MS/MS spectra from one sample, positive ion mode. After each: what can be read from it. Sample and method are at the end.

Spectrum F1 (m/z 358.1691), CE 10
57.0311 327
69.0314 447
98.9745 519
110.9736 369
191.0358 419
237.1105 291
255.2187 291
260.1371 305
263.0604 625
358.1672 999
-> Likely multiply charged ion. This ion alone may not settle the call. Estimated probability 0.90. Retention time: 302 s.

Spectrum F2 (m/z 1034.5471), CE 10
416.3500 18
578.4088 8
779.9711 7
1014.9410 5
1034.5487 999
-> Tentatively Tomatine, CC1CCC2(NC1)OC1CC3C4CCC5CC(OC6OC(CO)C(OC7OC(CO)C(O)C(OC8OCC(O)C(O)C8O)C7OC7OC(CO)C(O)C(O)C7O)C(O)C6O)CCC5(C)C4CCC3(C)C1C2C or a related isomer (C50H83NO21, [M+H]+). Retention time: 302 s.

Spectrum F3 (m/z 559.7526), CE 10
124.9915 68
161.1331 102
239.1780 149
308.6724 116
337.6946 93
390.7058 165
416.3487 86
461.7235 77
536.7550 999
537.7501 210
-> Likely multiply charged ion. This ion alone may not settle the call. Estimated probability 0.90. The spectrum may be mixed. Retention time: 302 s.

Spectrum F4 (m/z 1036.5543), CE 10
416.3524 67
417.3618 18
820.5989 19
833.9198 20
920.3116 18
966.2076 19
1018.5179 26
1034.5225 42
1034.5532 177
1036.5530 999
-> Likely Tomatine, CC1CCC2(NC1)OC1CC3C4CCC5CC(OC6OC(CO)C(OC7OC(CO)C(O)C(OC8OCC(O)C(O)C8O)C7OC7OC(CO)C(O)C(O)C7O)C(O)C6O)CCC5(C)C4CCC3(C)C1C2C or a close isomer (C50H83NO21, [M+H]+). What was isolated is the M+2 isotope of that ion. Estimated probability 0.80. Retention time: 302 s.

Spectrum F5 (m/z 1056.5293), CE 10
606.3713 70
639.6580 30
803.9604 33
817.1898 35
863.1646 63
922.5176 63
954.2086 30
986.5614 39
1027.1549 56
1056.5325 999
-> Best ion formula, uncertain: C50H83NNaO21+. This ion alone may not settle the call. Retention time: 302 s.

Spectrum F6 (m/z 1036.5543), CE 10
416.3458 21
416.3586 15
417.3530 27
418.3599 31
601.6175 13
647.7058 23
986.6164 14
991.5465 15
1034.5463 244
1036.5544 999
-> Best ion formula, uncertain: C50H84NO21+. What was isolated is the M+2 isotope of that ion. Estimated probability 0.84. Retention time: 301 s.

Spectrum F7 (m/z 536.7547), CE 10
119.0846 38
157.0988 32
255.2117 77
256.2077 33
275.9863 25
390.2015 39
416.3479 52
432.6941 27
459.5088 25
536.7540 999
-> Likely multiply charged ion. This ion alone may not settle the call. Estimated probability 0.90. Retention time: 302 s.

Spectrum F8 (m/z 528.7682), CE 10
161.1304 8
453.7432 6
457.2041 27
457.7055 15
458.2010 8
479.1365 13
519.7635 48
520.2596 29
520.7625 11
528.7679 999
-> Likely multiply charged ion. This ion alone may not settle the call. Estimated probability 0.90. Retention time: 302 s.

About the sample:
Mass spectrometer: Waters SYNAPT G2-S
